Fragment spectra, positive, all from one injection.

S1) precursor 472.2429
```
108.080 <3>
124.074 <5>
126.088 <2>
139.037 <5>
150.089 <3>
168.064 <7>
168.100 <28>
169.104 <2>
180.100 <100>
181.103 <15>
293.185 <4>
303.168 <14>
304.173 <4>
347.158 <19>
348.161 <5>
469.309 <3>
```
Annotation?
Ranked ion formulas (unconfirmed): C25H34N3O6+ (score 0.21, explains 85%). RT 241 s.

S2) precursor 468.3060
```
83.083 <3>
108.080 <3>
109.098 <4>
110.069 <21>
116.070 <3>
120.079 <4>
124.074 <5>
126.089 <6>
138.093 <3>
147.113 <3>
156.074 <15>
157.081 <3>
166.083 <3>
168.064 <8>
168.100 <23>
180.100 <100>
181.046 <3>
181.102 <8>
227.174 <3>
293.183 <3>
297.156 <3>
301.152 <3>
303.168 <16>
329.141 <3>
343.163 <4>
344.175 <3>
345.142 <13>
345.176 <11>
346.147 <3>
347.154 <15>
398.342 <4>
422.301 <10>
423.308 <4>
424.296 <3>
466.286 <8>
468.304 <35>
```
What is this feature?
Best ion formula, uncertain: C24H42N3O6+. RT 242 s.
Annotated peaks: 110.069 = C5H8N3+ | 120.079 = C8H10N+ | 124.074 = C7H10NO+ | 126.089 = C7H12NO+ | 156.074 = C6H10N3O2+ | 168.064 = C8H10NO3+ | 168.100 = C9H14NO2+ | 180.100 = C10H14NO2+ | 468.304 = C24H42N3O6+ precursor

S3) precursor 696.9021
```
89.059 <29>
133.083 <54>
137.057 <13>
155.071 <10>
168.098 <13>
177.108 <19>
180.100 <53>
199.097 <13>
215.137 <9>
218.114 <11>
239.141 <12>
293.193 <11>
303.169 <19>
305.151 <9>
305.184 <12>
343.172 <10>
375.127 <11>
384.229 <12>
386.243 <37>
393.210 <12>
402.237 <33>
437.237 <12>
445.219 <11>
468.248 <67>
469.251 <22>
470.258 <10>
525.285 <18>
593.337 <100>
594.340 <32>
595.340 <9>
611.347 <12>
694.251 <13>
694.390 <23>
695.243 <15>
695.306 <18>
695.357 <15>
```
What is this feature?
By mass alone: 89.059 C4H9O2+. RT 239 s.

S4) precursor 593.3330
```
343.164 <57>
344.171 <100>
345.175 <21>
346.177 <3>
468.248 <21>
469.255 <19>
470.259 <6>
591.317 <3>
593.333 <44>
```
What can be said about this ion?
Likely formula C33H44N4O6 ([M+H]+, ion C33H45N4O6+). RT 245 s.
Annotated peaks: 344.171 = C22H22N3O+ | 468.248 = C31H34NO3+ (loss of C2H11N3O3) | 469.255 = C28H37O6+ (loss of C5H8N4) | 593.333 = C33H45N4O6+ precursor
Structure candidates for C33H44N4O6 [M+H]+, most likely first: CCC1=C(C)C(Cc2[nH]c(C=C3N=C(CC4NC(=O)C(C)C4CC)C(C)=C3CCC(=O)O)c(CCC(=O)O)c2C)NC1=O (in silico), p=0.16 | none of these, p=0.84

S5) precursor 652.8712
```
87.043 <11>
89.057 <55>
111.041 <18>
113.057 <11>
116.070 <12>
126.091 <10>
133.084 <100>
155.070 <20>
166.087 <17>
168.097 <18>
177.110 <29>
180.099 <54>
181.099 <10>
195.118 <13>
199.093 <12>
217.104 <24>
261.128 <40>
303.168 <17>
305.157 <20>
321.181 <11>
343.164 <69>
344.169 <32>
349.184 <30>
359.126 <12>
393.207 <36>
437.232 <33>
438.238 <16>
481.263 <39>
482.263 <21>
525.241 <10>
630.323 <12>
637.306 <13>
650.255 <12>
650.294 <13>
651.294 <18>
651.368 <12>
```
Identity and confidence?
By mass alone: 155.070 C8H11O3+, 126.091 C7H12NO+, 116.070 C5H10NO2+, 87.043 C4H7O2+. RT 234 s.

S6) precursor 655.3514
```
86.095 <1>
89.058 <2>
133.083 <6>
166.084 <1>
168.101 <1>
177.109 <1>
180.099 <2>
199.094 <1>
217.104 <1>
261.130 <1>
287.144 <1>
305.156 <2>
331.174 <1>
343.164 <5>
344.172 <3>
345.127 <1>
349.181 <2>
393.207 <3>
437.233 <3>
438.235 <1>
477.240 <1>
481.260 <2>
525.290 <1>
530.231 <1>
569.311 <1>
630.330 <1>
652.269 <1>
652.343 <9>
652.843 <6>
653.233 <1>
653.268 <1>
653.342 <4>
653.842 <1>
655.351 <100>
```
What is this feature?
Best ion formula, uncertain: C30H55O15+. A better scan would help confirm this. RT 233 s.

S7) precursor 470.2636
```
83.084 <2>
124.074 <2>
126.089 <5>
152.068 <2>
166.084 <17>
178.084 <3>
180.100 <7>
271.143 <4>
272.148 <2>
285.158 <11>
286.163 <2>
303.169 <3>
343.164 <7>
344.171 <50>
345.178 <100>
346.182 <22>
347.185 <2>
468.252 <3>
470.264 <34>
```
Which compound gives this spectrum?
Ranked ion formulas (unconfirmed): C26H36N3O5+ (score 0.28, explains 86%). RT 233 s.

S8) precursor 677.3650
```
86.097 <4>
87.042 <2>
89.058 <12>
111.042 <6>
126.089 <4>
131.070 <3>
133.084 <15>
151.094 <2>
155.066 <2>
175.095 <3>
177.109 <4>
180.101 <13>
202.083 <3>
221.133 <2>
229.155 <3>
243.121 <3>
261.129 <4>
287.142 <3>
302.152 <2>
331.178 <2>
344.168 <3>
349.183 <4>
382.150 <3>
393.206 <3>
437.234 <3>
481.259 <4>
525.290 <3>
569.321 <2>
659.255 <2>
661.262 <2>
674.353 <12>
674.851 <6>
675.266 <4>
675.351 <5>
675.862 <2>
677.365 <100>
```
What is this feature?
By mass alone: 131.070 C6H11O3+, 89.058 C4H9O2+. RT 237 s.

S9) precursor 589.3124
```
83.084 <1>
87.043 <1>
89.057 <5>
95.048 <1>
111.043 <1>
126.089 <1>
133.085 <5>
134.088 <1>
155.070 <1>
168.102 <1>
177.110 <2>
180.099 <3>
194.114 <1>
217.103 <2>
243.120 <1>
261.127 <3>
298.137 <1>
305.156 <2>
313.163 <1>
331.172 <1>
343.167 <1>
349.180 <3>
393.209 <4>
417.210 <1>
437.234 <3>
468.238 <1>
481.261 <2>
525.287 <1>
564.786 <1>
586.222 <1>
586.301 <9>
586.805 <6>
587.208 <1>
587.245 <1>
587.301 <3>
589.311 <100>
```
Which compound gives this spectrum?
By mass alone: 133.085 C6H13O3+, 87.043 C4H7O2+, 83.084 C6H11+. RT 227 s.

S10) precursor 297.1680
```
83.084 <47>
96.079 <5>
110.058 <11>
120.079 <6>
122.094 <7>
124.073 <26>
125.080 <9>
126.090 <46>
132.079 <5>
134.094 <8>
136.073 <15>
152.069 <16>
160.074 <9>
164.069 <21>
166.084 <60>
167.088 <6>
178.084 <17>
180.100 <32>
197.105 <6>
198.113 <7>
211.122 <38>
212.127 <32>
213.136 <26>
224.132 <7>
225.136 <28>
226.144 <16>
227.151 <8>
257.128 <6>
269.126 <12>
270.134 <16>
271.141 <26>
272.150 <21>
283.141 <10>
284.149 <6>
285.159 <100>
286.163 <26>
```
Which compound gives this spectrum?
By mass alone: 132.079 C9H10N+, 125.080 C5H9N4+, 120.079 C8H10N+, 96.079 C6H10N+, 83.084 C6H11+. RT 246 s.

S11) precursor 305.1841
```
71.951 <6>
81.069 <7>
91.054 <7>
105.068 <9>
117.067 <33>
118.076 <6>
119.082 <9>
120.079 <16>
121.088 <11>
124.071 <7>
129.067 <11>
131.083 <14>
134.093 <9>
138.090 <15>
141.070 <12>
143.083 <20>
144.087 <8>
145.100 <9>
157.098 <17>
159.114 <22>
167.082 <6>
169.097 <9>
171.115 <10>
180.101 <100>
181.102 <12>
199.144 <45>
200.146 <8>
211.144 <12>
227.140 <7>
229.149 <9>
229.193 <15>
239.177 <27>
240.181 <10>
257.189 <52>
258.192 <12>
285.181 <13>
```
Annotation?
By mass alone: 171.115 C13H15+, 145.100 C11H13+, 138.090 C8H12NO+, 120.079 C8H10N+, 105.068 C8H9+, 91.054 C7H7+, 81.069 C6H9+. RT 249 s.

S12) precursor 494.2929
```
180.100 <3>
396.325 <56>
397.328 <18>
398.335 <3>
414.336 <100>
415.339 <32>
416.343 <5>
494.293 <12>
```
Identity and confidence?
Best ion formula, uncertain: C27H44NO5S+. A better scan would help confirm this. RT 252 s.

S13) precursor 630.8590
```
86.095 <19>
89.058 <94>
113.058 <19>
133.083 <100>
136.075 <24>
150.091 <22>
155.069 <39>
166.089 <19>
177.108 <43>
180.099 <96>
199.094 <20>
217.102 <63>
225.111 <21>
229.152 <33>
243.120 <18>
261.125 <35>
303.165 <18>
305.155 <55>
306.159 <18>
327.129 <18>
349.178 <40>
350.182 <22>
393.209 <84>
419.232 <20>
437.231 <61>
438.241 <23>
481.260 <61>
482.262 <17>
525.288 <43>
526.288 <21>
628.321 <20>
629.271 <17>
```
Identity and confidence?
By mass alone: 155.069 C8H11O3+, 150.091 C9H12NO+, 136.075 C8H10NO+, 89.058 C4H9O2+, 86.095 C5H12N+. RT 232 s.

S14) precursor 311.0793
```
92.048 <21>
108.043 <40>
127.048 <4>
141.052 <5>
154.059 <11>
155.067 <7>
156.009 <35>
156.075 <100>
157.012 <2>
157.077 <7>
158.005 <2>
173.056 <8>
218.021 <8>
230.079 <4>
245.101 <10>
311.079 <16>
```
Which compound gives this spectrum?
[M+H]+ of C12H14N4O4S, probably Sulfadimethoxine, COc1cc(NS(=O)(=O)c2ccc(N)cc2)nc(OC)n1. Class: Benzene and substituted derivatives. RT 228 s.
Annotated peaks: 92.048 = C6H6N+ from *c1ccc(N)cc1 | 108.043 = C6H6NO+ | 154.059 = C6H8N3O2+ from *Nc1cc(OC)nc(OC)n1 | 156.009 = C6H6NO2S+ from *S(=O)(=O)c1ccc(N)cc1 | 156.075 = C6H10N3O2+ from *Nc1cc(OC)nc(OC)n1 | 218.021 = C6H8N3O4S+ from *S(=O)(=O)Nc1cc(OC)nc(OC)n1 | 245.101 = C12H13N4O2+ (loss of H2O2S) | 311.079 = C12H15N4O4S+ precursor
Structure candidates for C12H14N4O4S [M+H]+, most likely first: Sulfadimethoxine, COc1cc(NS(=O)(=O)c2ccc(N)cc2)nc(OC)n1, p=0.79 | sulphamoprine, COc1cc(OC)nc(NS(=O)(=O)c2ccc(N)cc2)n1, p=0.09 | Sulfadoxine, COc1ncnc(NS(=O)(=O)c2ccc(N)cc2)c1OC, p=0.05 | none of these, p=0.07

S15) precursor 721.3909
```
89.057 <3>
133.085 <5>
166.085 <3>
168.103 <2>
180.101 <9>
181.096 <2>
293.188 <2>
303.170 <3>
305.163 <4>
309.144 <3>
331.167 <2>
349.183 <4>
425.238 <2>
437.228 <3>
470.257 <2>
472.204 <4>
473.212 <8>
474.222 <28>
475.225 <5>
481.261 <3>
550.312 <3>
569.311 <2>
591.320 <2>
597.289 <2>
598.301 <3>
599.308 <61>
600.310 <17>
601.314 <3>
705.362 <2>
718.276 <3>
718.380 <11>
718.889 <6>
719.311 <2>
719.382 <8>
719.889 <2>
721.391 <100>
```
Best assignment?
Best ion formula, uncertain: C43H53N4O6+. A better scan would help confirm this. RT 240 s.
Annotated peaks: 166.085 = C9H12NO2+ | 180.101 = C10H14NO2+ | 303.170 = C22H23O+ | 305.163 = C20H21N2O+ | 349.183 = C17H25N4O4+ | 473.212 = C27H29N4O4+ | 474.222 = C29H32NO5+ | 481.261 = C35H33N2+ | 550.312 = C33H44NO6+ (loss of C10H9N3) | 721.391 = C43H53N4O6+ precursor

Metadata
Organism or sample type: Homo sapiens
MS platform: maXis
Preparation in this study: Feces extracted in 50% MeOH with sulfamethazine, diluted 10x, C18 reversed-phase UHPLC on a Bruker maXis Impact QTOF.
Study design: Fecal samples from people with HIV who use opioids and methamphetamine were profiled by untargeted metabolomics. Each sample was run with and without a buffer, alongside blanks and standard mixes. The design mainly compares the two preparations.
Treatment: no buffer
Material: feces
Method: C18 RP-UHPLC, Bruker maXis Impact
Extract: 50% methanol
Clinical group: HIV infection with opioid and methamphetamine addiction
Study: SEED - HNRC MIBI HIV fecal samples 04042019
